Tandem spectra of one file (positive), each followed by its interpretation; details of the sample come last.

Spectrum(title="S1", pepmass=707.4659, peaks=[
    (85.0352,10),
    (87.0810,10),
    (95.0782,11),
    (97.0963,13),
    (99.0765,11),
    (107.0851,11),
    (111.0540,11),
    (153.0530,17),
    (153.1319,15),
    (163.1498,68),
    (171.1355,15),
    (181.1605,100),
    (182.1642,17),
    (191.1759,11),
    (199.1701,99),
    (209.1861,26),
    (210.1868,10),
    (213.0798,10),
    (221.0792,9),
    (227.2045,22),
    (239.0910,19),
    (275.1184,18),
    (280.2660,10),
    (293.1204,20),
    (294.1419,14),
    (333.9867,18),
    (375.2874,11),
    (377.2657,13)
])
Ion formula probably C36H67O13+. A better scan would help confirm this. Confidence 0.74. Eluted at 5.9 min.
Structure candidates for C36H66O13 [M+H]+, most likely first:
  CCCCCCCCCC(CC(=O)O)OC(=O)CC(CCCCCCCCC)OC1OC(C)C(O)C(O)C1OC1OC(C)C(O)C(O)C1O: 0.13
  something else: 0.87
Peaks:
  87.0810: C5H11O+
  107.0851: C8H11+
  153.0530: C8H9O3+
  163.1498: C12H19+
  181.1605: C12H21O+
  199.1701: C12H23O2+
  221.0792: C12H13O4+
  239.0910: C12H15O5+
  375.2874: C24H39O3+
  377.2657: C23H37O4+

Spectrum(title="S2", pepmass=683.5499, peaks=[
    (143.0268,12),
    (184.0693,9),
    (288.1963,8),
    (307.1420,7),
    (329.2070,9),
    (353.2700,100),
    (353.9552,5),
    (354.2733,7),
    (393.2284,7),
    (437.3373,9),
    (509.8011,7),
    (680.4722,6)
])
Ion formula probably C38H76NaO8+. A better scan would help confirm this. Confidence 0.85. Eluted at 6.0 min.

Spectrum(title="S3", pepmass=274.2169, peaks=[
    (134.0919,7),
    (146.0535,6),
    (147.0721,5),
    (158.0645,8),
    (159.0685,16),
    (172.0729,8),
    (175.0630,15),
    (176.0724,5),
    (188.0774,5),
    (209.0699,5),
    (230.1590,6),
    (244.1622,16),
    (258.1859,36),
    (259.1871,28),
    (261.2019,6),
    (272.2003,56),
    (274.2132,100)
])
Ion formula C18H28NO+; adduct and structure open. A better scan would help confirm this. Eluted at 6.1 min.

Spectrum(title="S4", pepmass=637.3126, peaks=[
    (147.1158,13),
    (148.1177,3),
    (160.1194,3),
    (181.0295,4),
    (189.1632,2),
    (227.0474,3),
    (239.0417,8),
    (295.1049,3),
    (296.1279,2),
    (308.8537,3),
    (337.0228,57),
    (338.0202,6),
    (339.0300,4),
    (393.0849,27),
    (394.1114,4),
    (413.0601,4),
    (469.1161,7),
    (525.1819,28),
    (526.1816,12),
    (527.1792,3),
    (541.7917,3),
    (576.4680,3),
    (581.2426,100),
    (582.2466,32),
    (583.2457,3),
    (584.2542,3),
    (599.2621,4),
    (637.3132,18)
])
Ion formula probably C33H51O8P2+. Confidence 0.58. Eluted at 6.2 min.
Structure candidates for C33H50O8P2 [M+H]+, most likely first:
  CC(C)(C)c1ccc(OP2(=O)OCC3(CO2)COP(=O)(Oc2ccc(C(C)(C)C)cc2C(C)(C)C)OC3)c(C(C)(C)C)c1: 0.47
  something else: 0.53
Peaks:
  147.1158: C11H15+
  239.0417: C4H17O7P2+
  393.0849: C15H23O8P2+
  469.1161: C21H27O8P2+
  525.1819: C25H35O8P2+
  581.2426: C29H43O8P2+ loss of C4H8

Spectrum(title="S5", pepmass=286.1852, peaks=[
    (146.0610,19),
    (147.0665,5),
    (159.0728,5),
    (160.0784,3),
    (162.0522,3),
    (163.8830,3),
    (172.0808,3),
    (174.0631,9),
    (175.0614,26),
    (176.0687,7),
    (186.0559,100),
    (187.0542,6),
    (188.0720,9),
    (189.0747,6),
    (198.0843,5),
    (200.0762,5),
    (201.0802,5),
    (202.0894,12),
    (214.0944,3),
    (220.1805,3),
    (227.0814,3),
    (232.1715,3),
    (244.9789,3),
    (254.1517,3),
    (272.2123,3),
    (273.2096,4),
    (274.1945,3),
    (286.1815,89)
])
Likely calcium adduct ion: CaC15H29NNa+. Confidence 0.79. Eluted at 6.3 min.

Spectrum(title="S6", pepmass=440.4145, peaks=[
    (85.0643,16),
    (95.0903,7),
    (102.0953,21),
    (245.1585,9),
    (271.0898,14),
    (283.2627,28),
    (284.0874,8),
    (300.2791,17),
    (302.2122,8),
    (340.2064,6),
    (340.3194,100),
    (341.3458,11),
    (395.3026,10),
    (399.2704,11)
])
C27H54NO3+; most likely C27H53NO3 as [M+H]+. No structure assigned. A better scan would help confirm this. Confidence 0.80. Eluted at 6.3 min.
Structure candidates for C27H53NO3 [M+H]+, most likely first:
  CCCCCCCCCCCCCCCC(=O)OCCN1C(C)(C)CC(O)CC1(C)C (in silico): 0.18
  something else: 0.82
Peaks:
  85.0643: C5H9O+
  283.2627: C18H35O2+
  340.3194: C21H42NO2+

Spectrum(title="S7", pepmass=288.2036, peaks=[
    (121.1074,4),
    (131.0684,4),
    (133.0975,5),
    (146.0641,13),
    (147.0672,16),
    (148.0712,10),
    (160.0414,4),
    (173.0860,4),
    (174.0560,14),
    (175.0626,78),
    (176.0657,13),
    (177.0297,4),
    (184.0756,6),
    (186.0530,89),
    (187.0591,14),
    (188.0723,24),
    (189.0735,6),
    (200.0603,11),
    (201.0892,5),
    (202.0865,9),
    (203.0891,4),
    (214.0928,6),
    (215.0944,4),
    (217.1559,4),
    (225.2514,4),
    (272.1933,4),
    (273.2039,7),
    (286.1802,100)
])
Likely calcium adduct ion: CaC17H30N+. Confidence 0.56. Eluted at 6.4 min.

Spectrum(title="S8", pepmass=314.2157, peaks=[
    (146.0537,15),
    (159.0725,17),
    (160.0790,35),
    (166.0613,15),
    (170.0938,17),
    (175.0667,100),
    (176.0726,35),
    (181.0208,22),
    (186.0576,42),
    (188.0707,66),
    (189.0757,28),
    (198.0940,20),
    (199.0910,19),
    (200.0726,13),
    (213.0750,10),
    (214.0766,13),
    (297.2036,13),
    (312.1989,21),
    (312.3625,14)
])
Ion formula probably C20H28NO2+. A better scan would help confirm this. Eluted at 6.4 min.

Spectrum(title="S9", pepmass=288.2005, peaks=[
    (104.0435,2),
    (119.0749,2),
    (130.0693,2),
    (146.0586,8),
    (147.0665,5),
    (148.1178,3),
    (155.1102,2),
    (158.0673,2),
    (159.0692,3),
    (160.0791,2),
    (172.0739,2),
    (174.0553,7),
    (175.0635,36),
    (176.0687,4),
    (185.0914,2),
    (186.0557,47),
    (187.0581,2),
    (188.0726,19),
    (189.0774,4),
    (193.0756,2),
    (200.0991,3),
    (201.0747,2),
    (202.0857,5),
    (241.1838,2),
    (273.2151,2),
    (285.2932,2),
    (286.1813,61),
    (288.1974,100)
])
Likely calcium adduct ion: CaC17H30N+. Confidence 0.56. Eluted at 6.5 min.

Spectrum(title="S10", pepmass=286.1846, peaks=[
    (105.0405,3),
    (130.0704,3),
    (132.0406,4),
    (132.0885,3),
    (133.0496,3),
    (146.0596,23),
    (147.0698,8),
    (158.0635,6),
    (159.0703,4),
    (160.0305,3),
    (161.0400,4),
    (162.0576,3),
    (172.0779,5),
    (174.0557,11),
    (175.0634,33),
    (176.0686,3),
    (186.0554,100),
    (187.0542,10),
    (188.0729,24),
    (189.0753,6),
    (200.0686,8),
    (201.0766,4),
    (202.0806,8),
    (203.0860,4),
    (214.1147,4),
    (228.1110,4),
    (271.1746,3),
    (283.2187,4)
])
Likely calcium adduct ion: CaC17H28N+. Confidence 0.81. Eluted at 6.8 min.

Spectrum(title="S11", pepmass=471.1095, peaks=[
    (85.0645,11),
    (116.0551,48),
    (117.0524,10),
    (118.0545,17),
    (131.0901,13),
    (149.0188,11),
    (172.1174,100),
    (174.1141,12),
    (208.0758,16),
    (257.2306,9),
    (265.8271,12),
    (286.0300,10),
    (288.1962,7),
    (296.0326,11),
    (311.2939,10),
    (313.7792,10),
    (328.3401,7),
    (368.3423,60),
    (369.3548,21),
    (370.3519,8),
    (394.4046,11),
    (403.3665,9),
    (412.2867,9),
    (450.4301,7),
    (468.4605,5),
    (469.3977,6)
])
Ion formula probably C26H16N4NaO4+. Another ion of the same compound would help confirm this. Eluted at 6.9 min.

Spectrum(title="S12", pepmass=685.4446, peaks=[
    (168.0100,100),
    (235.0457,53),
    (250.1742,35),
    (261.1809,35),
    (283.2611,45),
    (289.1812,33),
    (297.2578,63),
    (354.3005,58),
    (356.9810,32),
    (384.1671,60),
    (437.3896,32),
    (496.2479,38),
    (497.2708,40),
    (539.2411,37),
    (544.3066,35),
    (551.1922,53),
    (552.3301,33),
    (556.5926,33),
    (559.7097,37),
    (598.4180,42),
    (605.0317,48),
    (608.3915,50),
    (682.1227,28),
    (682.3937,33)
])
Ion formula probably C42H63NaO4P+. Another ion of the same compound would help confirm this. Eluted at 7.0 min.

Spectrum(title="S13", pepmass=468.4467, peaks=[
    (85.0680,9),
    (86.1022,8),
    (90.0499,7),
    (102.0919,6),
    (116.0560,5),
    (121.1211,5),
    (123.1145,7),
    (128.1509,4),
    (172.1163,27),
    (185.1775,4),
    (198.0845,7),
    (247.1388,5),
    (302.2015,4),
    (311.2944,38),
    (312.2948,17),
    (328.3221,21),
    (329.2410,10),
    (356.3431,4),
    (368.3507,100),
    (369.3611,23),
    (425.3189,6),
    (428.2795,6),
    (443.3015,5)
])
[M+H]+ of C29H57NO3; a weak lead is CCCCCCCCCCCCCCCCCC(=O)OCCN1C(C)(C)CC(O)CC1(C)C or something close to it. Confidence 0.65. Eluted at 7.0 min.
Structure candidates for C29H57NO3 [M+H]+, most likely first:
  CCCCCCCCCCCCCCCCCC(=O)OCCN1C(C)(C)CC(O)CC1(C)C: 0.65
  something else: 0.35
Peaks:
  102.0919: C5H12NO+
  311.2944: C20H39O2+
  328.3221: C20H42NO2+
  368.3507: C23H46NO2+

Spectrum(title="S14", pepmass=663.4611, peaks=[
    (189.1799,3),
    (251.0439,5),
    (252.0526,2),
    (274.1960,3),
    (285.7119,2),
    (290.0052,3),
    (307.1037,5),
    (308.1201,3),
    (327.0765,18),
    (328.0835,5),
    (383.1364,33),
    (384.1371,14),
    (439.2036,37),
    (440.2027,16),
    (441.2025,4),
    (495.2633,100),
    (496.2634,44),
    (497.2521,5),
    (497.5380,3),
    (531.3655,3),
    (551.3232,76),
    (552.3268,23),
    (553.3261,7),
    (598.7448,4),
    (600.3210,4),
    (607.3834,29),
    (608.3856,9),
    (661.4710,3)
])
Ion formula probably C42H64O4P+. A better scan would help confirm this. Confidence 0.86. Eluted at 7.1 min.
Structure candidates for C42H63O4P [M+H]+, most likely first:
  Tris(2,4-di-tert-butylphenyl)phosphate, CC(C)(C)c1ccc(OP(=O)(Oc2ccc(C(C)(C)C)cc2C(C)(C)C)Oc2ccc(C(C)(C)C)cc2C(C)(C)C)c(C(C)(C)C)c1: 0.17
  something else: 0.83
Peaks:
  251.0439: C12H12O4P+
  383.1364: C22H24O4P+
  439.2036: C26H32O4P+
  495.2633: C30H40O4P+
  551.3232: C34H48O4P+

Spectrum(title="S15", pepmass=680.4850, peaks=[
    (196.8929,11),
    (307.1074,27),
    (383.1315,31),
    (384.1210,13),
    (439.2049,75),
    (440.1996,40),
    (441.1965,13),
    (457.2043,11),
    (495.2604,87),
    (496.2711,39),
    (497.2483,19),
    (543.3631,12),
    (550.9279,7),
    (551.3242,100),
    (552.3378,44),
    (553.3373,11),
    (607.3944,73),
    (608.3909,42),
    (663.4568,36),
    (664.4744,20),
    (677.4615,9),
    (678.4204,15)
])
Ion formula probably C42H67NO4P+. Confidence 0.63. Eluted at 7.1 min.
Peaks:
  307.1074: C16H20O4P+
  439.2049: C26H32O4P+
  440.1996: C25H31NO4P+
  495.2604: C30H40O4P+
  543.3631: C33H52O4P+
  551.3242: C34H48O4P+
  553.3373: C34H50O4P+
  607.3944: C38H56O4P+ loss of C4H11N
  608.3909: C37H55NO4P+ loss of C5H12
  663.4568: C42H64O4P+ loss of NH3

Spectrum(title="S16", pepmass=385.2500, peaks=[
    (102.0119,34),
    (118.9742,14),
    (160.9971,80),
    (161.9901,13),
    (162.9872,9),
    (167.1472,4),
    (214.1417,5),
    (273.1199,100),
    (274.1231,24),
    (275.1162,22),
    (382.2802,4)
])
C19H37N4S2+; most likely C19H36N4S2 as [M+H]+. No structure assigned. Confidence 0.71. Eluted at 7.2 min.
Structure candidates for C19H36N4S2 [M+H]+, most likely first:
  6-(dioctylamino)-1H-1,3,5-triazine-2,4-dithione, CCCCCCCCN(CCCCCCCC)c1nc(=S)[nH]c(=S)[nH]1: 0.10
  6-[bis(2-ethylhexyl)amino]-1H-1,3,5-triazine-2,4-dithione, CCCCC(CC)CN(CC(CC)CCCC)c1nc(=S)[nH]c(=S)[nH]1: 0.06
  something else: 0.84
Peaks:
  118.9742: C2H3N2S2+
  273.1199: C11H21N4S2+

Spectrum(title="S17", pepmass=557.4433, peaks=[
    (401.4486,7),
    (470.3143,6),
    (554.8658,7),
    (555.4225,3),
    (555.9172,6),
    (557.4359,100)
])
Ion formula probably C30H62NaO7+. Another ion of the same compound would help confirm this. Eluted at 7.2 min.

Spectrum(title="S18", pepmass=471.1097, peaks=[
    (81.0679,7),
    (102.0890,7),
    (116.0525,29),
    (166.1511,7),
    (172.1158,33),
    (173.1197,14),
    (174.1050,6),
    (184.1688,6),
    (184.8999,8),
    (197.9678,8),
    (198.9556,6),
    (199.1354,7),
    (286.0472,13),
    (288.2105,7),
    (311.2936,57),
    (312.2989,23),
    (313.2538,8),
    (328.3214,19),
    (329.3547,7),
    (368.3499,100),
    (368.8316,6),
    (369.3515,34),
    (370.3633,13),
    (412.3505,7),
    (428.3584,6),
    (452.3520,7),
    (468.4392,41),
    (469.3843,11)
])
Ion formula probably C26H16N4NaO4+. Another ion of the same compound would help confirm this. Some main peaks are unassigned, so the spectrum may be mixed. Eluted at 7.4 min.

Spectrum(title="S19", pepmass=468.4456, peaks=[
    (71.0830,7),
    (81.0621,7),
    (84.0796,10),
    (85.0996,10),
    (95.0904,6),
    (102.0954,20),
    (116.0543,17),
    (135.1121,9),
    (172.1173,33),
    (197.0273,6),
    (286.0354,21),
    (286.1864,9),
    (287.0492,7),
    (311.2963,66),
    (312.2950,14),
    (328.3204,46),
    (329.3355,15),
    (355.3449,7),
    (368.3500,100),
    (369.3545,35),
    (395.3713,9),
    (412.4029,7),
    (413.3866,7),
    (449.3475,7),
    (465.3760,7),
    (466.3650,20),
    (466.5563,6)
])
[M+H]+ of C29H57NO3; a weak lead is CCCCCCCCCCCCCCCCCC(=O)OCCN1C(C)(C)CC(O)CC1(C)C or something close to it. Confidence 0.59. Eluted at 7.4 min.
Structure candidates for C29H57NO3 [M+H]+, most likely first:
  CCCCCCCCCCCCCCCCCC(=O)OCCN1C(C)(C)CC(O)CC1(C)C: 0.59
  something else: 0.41
Peaks:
  84.0796: C5H10N+
  85.0996: C6H13+
  311.2963: C20H39O2+
  328.3204: C20H42NO2+
  368.3500: C23H46NO2+

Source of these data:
Organism: Pseudomonas aeruginosa
Instrument: microTOF LC
Preparation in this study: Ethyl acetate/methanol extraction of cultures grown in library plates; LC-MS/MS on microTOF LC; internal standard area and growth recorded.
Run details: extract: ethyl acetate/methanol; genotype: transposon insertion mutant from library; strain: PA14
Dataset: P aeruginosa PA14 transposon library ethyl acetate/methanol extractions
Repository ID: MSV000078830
